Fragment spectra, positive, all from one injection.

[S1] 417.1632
117.0109 (100), 147.0217 (25, C5H8O3P+), 147.1179 (19, C11H15+), 159.0220 (5, C6H8O3P+), 165.0325 (21), 210.9933 (7, C5H9O5P2+), 215.0840 (2), 215.1437 (3), 223.0536 (3), 229.0041 (16, C5H11O6P2+), 271.2072 (2), 279.1171 (2), 305.0357 (6, C11H15O6P2+), 331.0875 (4), 361.0995 (15, C15H23O6P2+ (C4H8 lost)), 371.1079 (3), 417.1628 (37, C19H31O6P2+ precursor)
Call: [M+H]+ of C19H30O6P2; a weak lead is CC(C)(C)c1ccc(OP2OCC3(COP(O)OC3)CO2)c(C(C)(C)C)c1 or something close to it. Observed at 683 s.
Chance of each structure for C19H30O6P2 [M+H]+: 0.35 CC(C)(C)c1ccc(OP2OCC3(COP(O)OC3)CO2)c(C(C)(C)C)c1; 0.03 CC(C)(C)c1cccc(C(C)(C)C)c1OP1OCC2(COP(O)OC2)CO1 (in silico); 0.62 not listed

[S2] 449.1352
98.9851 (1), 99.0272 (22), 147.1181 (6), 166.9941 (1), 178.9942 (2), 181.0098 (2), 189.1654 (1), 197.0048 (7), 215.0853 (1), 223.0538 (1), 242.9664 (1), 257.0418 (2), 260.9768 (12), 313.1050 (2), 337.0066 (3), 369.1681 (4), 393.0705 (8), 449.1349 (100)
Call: Losses from the precursor: HPO3 to 369.1681. Fragments with one fitting formula: 147.1181 C11H15+. Formula: undetermined. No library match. Observed at 706 s.

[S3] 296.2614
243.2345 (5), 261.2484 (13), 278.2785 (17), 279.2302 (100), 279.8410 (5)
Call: Ion formula C18H34NO2+; adduct and structure open. A better scan would help confirm this. Observed at 707 s.

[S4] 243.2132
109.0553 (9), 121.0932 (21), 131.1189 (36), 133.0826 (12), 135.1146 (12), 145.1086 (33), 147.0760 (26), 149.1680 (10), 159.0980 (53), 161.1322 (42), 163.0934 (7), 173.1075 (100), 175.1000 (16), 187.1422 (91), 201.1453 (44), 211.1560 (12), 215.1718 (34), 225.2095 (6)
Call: Formula: undetermined. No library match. Observed at 722 s.

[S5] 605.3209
158.9899 (5), 213.0972 (3), 215.0788 (11), 222.9619 (8), 241.0437 (11), 243.1358 (7), 271.1705 (41, C18H23O2+), 279.0945 (39), 297.0737 (18), 335.1675 (100, C22H23O3+), 336.0073 (2), 343.0720 (3), 353.2035 (4), 399.1187 (3), 437.1580 (5), 493.1385 (23), 549.2830 (70)
Call: [M+H]+ of C33H50O6P2, probably Bis (2,4-di-tert-butylphenyl) pentaerythritol diphosphite, CC(C)(C)c1ccc(OP2OCC3(CO2)COP(Oc2ccc(C(C)(C)C)cc2C(C)(C)C)OC3)c(C(C)(C)C)c1. Likely class: Benzene and substituted derivatives. A better scan would help confirm this. Observed at 766 s.
Chance of each structure for C33H50O6P2 [M+H]+: 0.73 Bis (2,4-di-tert-butylphenyl) pentaerythritol diphosphite, CC(C)(C)c1ccc(OP2OCC3(CO2)COP(Oc2ccc(C(C)(C)C)cc2C(C)(C)C)OC3)c(C(C)(C)C)c1; 0.27 not listed

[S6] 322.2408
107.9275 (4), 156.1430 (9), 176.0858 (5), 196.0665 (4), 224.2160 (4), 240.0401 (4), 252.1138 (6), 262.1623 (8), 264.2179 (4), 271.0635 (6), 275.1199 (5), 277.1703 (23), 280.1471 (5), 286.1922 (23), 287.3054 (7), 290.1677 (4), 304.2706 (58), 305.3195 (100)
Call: Ion formula probably C19H32NO3+. Some main peaks are unassigned, so the spectrum may be mixed. Observed at 774 s.

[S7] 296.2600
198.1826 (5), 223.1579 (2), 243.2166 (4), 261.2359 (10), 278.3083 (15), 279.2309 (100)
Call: Ion formula C18H34NO2+; adduct and structure open. A better scan would help confirm this. Observed at 775 s.

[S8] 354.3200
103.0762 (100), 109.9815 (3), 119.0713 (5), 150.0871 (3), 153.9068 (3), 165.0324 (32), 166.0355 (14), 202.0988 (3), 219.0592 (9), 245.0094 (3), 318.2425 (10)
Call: Fragments with one fitting formula: 119.0713 C5H11O3+, 103.0762 C5H11O2+. Formula: undetermined. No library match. Observed at 792 s.

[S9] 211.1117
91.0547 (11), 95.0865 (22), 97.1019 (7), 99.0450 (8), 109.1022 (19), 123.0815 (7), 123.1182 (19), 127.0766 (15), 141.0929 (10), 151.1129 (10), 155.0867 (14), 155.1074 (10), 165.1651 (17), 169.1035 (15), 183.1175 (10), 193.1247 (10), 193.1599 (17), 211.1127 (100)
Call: Losses from the precursor: CO to 183.1175. Fragments with one fitting formula: 155.0867 C12H11+, 123.1182 C9H15+, 123.0815 C8H11O+, 109.1022 C8H13+, 97.1019 C7H13+, 95.0865 C7H11+, 91.0547 C7H7+. Formula: undetermined. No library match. Observed at 826 s.

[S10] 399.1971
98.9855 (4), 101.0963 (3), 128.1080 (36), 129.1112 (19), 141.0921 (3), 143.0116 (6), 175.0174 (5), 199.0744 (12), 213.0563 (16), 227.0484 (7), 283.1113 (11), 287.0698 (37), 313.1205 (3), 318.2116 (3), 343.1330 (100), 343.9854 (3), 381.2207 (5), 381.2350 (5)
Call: Losses from the precursor: C4H8 to 343.1330. Fragments with one fitting formula: 128.1080 C7H14NO+. Formula: undetermined. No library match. Observed at 837 s.

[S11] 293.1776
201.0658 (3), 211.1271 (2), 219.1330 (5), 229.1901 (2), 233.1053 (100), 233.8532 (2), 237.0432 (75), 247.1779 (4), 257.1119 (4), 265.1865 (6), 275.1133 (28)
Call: Ion formula probably C17H25O4+. A better scan would help confirm this. Some main peaks are unassigned, so the spectrum may be mixed. Observed at 848 s.

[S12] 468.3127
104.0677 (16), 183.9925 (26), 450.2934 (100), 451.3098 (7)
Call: Ion formula C22H47NO7P+; adduct and structure open. A better scan would help confirm this. Some main peaks are unassigned, so the spectrum may be mixed. Observed at 860 s.

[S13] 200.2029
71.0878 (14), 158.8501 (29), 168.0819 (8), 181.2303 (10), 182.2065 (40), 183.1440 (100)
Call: Ion formula probably C12H26NO+. Some main peaks are unassigned, so the spectrum may be mixed. Observed at 872 s.

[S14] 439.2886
231.1569 (6), 233.1201 (3), 323.2645 (2), 333.2433 (2), 351.2801 (4), 375.3029 (2), 383.1701 (3), 393.3122 (11), 403.3403 (4), 411.2950 (11), 421.2787 (100, C28H37O3+ (H2O lost)), 422.3006 (7)
Call: Ion C28H39O4+, likely [M+H]+ of C28H38O4; structure open. Observed at 921 s.

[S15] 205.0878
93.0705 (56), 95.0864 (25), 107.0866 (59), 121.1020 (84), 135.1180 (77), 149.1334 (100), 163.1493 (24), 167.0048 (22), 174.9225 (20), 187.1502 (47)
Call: Ion formula C12H13O3+; adduct and structure open. Observed at 963 s.

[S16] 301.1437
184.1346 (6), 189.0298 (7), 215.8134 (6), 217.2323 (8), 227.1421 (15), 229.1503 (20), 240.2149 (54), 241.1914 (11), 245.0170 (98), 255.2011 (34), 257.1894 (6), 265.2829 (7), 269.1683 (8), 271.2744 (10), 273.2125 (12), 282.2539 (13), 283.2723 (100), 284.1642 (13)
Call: Ion formula probably C16H22NaO4+. This ion alone may not settle the call. Some main peaks are unassigned, so the spectrum may be mixed. Observed at 966 s.

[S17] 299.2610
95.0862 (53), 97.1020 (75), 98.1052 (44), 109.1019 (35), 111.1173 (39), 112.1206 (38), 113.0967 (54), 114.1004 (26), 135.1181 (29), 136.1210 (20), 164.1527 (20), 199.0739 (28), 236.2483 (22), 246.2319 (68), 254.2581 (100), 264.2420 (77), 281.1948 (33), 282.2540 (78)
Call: Ion formula probably C18H35O3+. This ion alone may not settle the call. Observed at 1069 s.

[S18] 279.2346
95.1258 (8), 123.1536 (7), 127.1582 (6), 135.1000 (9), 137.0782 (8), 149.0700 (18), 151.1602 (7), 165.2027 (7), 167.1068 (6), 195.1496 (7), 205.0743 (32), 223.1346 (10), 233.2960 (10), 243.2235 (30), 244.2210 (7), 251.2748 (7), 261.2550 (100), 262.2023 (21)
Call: Ion formula C18H31O2+; adduct and structure open. A better scan would help confirm this. Some main peaks are unassigned, so the spectrum may be mixed. Observed at 1071 s.

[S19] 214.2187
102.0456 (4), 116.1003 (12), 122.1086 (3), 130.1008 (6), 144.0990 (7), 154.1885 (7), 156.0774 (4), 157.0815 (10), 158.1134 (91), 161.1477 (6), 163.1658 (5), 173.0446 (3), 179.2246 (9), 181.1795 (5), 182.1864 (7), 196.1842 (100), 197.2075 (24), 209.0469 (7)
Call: Ion formula probably C13H28NO+. Some main peaks are unassigned, so the spectrum may be mixed. Observed at 1085 s.

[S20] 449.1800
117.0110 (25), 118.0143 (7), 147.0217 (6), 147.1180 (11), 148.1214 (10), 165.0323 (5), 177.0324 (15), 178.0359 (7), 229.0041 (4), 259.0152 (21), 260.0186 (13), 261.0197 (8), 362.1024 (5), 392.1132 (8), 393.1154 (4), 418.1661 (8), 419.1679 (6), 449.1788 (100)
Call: Losses from the precursor: CH2O to 419.1679. Fragments with one fitting formula: 147.1180 C11H15+. Formula: undetermined. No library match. Observed at 1086 s.

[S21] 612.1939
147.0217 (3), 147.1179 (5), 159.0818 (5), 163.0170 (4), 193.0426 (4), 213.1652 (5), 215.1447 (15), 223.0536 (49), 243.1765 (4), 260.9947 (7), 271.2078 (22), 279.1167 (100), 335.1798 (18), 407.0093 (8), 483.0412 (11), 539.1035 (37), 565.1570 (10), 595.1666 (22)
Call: Losses from the precursor: NH3 to 595.1666. Fragments with one fitting formula: 147.1179 C11H15+. Formula: undetermined. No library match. Observed at 1175 s.

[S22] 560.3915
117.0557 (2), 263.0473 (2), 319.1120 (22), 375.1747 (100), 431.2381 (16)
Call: Formula candidates: C33H55NO4P+ 0.27. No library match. Observed at 1208 s.

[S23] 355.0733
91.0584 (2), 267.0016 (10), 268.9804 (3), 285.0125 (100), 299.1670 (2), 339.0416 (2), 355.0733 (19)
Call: Reads as siloxane background ion. Observed at 1214 s.

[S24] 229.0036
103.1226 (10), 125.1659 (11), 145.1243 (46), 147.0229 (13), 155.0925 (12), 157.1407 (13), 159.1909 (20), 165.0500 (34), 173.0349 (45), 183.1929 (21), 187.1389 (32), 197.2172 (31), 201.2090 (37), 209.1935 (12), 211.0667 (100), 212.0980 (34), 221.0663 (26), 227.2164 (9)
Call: Formula: undetermined. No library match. Observed at 1222 s.

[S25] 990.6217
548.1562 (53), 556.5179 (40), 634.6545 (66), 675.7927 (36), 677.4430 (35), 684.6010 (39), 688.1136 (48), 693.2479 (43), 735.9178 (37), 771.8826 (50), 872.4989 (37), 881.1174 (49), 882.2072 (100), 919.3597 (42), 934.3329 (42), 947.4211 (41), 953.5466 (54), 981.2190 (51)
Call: Ion formula probably C58H90NO8P2+. This ion alone may not settle the call. Observed at 1252 s.

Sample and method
Species: Mus musculus
MS platform: LTQ Orbitrap Velos
Preparation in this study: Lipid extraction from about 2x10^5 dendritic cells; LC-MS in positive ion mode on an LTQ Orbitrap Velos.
This injection: treatment: West Nile virus wild type (WNV-NY); time: 24 h; method: lipidomics, positive mode, LTQ Orbitrap Velos; material: dendritic cells
Dataset: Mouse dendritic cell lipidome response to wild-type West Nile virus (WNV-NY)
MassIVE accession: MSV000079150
